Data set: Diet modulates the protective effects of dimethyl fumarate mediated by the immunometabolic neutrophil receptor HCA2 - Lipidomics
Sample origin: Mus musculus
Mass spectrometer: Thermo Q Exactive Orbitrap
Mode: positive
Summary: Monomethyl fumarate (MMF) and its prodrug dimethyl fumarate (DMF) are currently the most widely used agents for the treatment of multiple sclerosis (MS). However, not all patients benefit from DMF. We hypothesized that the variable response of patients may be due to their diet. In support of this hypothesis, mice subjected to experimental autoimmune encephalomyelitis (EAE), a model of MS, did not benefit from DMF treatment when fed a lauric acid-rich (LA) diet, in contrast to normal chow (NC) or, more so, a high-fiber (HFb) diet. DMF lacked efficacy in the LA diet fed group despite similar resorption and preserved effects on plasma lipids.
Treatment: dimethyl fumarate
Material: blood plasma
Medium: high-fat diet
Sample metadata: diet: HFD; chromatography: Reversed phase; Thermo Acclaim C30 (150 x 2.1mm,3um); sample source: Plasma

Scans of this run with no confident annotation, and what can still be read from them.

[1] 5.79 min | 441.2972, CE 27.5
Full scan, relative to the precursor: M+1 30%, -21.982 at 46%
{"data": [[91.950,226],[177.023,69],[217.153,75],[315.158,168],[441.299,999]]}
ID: Best ion formula, uncertain: C26H42NaO4+.

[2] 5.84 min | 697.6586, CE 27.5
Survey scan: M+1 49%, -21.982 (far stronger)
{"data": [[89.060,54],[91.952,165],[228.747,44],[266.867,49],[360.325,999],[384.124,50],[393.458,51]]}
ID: A weak lead: FA 22:1 amide, C22H43NO, [2M+Na]+. This ion alone may not settle the call. (p = 0.56)

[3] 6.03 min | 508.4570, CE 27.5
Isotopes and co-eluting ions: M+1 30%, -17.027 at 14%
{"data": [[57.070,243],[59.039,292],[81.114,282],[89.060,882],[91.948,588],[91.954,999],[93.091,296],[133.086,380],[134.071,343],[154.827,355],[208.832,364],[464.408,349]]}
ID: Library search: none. No confident formula. Low-mass fragments fit 89.060 C4H9O2+, 57.070 C4H9+.

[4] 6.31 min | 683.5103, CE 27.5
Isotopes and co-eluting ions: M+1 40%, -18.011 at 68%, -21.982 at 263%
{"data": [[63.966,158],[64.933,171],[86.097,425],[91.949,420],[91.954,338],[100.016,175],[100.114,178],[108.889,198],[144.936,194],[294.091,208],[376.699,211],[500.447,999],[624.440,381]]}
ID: Ion formula C36H73N2NaO6P+; adduct and structure open. This scan alone may not settle the call.

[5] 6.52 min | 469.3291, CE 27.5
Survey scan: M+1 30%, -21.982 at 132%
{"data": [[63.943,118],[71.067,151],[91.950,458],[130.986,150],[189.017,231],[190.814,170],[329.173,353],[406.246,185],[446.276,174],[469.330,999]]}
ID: Best ion formula, uncertain: C28H46NaO4+.

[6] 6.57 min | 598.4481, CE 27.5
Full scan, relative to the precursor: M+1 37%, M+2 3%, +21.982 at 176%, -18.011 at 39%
{"data": [[56.947,176],[65.074,197],[91.953,847],[104.962,231,"H2NaO3S+"],[264.230,426,"C15H31NNaO+"],[339.198,505,"C17H32NaO3S+"],[356.223,963,"C17H35NNaO3S+"],[374.235,999],[580.436,787,"C32H63NNaO4S+ loss of H2O"],[592.831,206]]}
ID: Best ion formula, uncertain: C32H65NNaO5S+. (p = 0.60).
Structure candidates for C32H65NO5S [M+Na]+, most likely first: Sulfobacin B, CC(C)CCCCCCCCCCCC(=O)NC(CS(=O)(=O)O)C(O)CCCCCCCCCCCC(C)C, p=0.26; something else, p=0.74

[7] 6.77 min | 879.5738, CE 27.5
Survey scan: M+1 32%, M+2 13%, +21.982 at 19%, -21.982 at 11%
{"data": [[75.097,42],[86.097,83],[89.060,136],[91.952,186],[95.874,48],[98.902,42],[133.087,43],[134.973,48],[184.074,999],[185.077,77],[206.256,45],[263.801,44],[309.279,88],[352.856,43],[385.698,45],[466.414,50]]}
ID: Likely the lipid PC 44:12 (C52H80NO8P, [M+H]+). The selected precursor is its M+1 isotope peak. (p = 0.81)

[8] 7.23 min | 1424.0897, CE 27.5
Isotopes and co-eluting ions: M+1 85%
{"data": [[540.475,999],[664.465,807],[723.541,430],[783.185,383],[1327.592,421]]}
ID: Ion formula C78H154N4NaO12P2+; adduct and structure open. This ion alone may not settle the call. Some main peaks are unassigned, so the spectrum may be mixed.

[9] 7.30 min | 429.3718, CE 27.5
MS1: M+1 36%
{"data": [[57.070,133,"C4H9+"],[57.914,31],[71.086,107,"C5H11+"],[85.101,89,"C6H13+"],[91.951,235],[121.102,48,"C9H13+"],[143.175,43],[149.035,45],[149.096,83,"C10H13O+"],[163.113,178,"C11H15O+"],[165.092,999,"C10H13O2+"],[175.112,84,"C12H15O+"],[177.092,77,"C11H13O2+"],[191.108,122,"C12H15O2+"],[205.123,154,"C13H17O2+"],[219.139,84,"C14H19O2+"],[423.351,45],[429.375,335,"precursor"]]}
ID: Best ion formula, uncertain: C29H49O2+. Class: Prenol lipids. (p = 0.70).
Structure candidates, most likely first: Cc1c(C)c2c(c(C)c1O)CCC(C)(C=CCC(C)CCCC(C)CCCC(C)C)O2 as [M+H]+, p=0.18; Cc1c(C)c2c(c(C)c1O)CCC(C)(CCCC(C)CCCC(C)CCCC(C)(C)O)O2 as [M+H-H2O]+, p=0.14; 13-hydroxy-alpha-tocopherol, Cc1c(C)c2c(c(C)c1O)CCC(C)(CCCC(C)CCCC(C)CCCC(C)CO)O2 as [M+H-H2O]+, p=0.07; something else, p=0.61

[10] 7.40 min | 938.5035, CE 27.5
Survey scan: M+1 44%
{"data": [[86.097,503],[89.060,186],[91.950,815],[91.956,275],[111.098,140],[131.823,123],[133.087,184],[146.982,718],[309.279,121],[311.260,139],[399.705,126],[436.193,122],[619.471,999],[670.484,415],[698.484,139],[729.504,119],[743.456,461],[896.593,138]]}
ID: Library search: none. No confident formula. Low-mass fragments fit 89.060 C4H9O2+, 86.097 C5H12N+.

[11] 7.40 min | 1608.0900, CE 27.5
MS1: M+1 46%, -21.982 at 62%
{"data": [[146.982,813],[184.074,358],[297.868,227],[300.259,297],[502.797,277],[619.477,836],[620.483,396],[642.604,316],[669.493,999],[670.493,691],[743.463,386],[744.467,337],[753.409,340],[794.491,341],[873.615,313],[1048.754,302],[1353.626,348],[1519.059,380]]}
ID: Best ion formula, uncertain: C92H157N2O16P2+. This ion alone may not settle the call. Some main peaks are unassigned, so the spectrum may be mixed.

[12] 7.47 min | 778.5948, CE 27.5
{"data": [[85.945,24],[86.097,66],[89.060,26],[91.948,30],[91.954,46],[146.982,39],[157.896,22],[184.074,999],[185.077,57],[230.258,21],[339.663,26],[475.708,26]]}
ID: Likely the lipid SM 40:6;O2 (C45H81N2O6P, [M+H]+). The selected precursor is its M+1 isotope peak. (p = 0.71) The spectrum may be mixed.

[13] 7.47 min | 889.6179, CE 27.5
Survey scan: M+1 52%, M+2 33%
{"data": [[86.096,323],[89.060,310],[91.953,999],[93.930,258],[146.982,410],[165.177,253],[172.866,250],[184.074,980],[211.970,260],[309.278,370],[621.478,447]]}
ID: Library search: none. No confident formula. Low-mass fragments fit 89.060 C4H9O2+, 86.096 C5H12N+.

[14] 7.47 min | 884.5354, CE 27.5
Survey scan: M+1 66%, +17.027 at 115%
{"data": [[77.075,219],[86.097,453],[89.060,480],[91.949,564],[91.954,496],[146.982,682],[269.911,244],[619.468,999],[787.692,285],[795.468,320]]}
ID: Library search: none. No confident formula. Low-mass fragments fit 89.060 C4H9O2+, 86.097 C5H12N+.

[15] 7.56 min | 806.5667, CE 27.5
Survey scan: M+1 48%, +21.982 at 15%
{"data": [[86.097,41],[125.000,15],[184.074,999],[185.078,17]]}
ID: Likely the lipid PC 38:7 (C46H78NO8P, [M+H]+). The selected precursor is its M+2 isotope peak. (p = 0.72)

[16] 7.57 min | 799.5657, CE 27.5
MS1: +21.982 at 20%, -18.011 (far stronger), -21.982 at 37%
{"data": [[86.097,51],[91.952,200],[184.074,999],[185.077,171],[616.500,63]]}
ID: Likely the lipid PC 36:4;O (C44H80NO9P, [M+H]+). The selected precursor is its M+1 isotope peak. (p = 0.80)

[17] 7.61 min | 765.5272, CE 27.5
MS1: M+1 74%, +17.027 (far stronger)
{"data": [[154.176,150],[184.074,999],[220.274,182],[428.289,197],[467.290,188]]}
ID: A weak lead: SM 36:3;O2, C41H79N2O6P, [M+K]+. This ion alone may not settle the call. (p = 0.55)

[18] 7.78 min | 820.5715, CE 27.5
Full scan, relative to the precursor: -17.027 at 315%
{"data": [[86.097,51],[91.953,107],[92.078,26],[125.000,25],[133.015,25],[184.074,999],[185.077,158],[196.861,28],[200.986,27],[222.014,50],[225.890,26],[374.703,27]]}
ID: Best ion formula, uncertain: C47H81NO8P+.

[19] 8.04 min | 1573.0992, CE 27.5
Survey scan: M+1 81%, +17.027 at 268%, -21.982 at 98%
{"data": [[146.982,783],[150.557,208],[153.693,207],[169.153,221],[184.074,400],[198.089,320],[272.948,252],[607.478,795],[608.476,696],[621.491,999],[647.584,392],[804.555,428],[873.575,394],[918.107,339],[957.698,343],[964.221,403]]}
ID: Best ion formula, uncertain: C88H156N3O16P2+. This ion alone may not settle the call. Some main peaks are unassigned, so the spectrum may be mixed.

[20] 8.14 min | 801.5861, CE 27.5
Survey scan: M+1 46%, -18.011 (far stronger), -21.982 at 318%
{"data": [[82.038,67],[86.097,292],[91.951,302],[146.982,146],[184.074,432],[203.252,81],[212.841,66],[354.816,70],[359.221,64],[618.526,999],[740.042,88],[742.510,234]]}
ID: A weak lead: PC 36:3;O, C44H82NO9P, [M+H]+. The selected precursor is its M+1 isotope peak. (p = 0.62)

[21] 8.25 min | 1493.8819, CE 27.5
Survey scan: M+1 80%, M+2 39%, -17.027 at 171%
{"data": [[126.055,207,"C6H8NO2+"],[138.056,178,"C7H8NO2+"],[144.066,165,"C6H10NO3+"],[168.066,106,"C8H10NO3+"],[186.076,431,"C8H12NO4+"],[190.228,33],[204.087,999,"C8H14NO5+"],[264.269,600,"C18H34N+"],[282.280,73,"C18H36NO+"],[290.088,122,"C11H16NO8+"],[366.140,52,"C14H24NO10+"],[606.561,54],[624.569,137],[781.383,39],[817.630,40],[898.487,40]]}
ID: Likely formula C73H125N3O27 ([M+NH4]+, ion C73H129N4O27+). (p = 0.84)

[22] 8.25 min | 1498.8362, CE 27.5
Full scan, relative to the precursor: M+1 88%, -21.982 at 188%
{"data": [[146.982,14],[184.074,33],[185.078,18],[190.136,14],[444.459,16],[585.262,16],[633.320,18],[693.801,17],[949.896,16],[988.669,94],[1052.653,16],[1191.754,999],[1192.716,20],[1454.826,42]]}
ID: Likely formula C73H125N3O27 ([M+Na]+, ion C73H125N3NaO27+). This ion alone may not settle the call. (p = 0.78)

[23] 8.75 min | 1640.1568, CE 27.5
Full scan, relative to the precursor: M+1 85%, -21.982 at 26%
{"data": [[125.001,16],[125.262,13],[125.532,16],[130.374,14],[140.153,16],[143.987,21],[159.364,19],[171.716,19],[184.074,999,"C5H15NO4P+"],[202.509,18],[226.663,21],[298.387,25],[361.936,26],[384.040,26],[598.613,29],[665.195,29],[844.438,31],[1102.129,32]]}
ID: Best ion formula, uncertain: C94H165N2O16P2+.

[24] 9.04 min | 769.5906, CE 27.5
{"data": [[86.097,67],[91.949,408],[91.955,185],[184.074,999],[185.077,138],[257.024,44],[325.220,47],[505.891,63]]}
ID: A weak lead: PC O-36:4, C44H82NO7P, [M+H]+. The selected precursor is its M+1 isotope peak. (p = 0.58) The spectrum may be mixed.

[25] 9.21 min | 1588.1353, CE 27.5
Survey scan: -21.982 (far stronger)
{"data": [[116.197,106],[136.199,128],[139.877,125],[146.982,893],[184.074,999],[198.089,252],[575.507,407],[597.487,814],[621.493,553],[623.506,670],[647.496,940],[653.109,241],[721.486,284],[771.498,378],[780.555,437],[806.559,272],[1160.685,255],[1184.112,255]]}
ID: Best ion formula, uncertain: C90H161N2O16P2+. This ion alone may not settle the call. Some main peaks are unassigned, so the spectrum may be mixed.
